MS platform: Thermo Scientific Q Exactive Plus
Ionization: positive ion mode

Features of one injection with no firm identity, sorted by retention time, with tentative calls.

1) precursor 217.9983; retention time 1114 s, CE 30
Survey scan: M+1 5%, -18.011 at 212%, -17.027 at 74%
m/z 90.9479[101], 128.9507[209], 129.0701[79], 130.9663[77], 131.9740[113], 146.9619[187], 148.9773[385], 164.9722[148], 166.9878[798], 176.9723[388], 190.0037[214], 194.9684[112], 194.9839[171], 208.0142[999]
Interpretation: Likely inorganic or metal-containing ion. Estimated probability 0.80.

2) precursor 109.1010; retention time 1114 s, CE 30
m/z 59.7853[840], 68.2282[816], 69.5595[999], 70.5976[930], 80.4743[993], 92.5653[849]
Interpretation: The ion is C8H13+. May be an in-source fragment. Much of the strong signal is not assigned to this ion. The spectrum may be mixed.

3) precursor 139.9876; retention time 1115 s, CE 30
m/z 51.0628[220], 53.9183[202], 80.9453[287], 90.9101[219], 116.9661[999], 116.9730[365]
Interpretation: Likely inorganic or metal-containing ion. Estimated probability 0.80. The spectrum may be mixed.
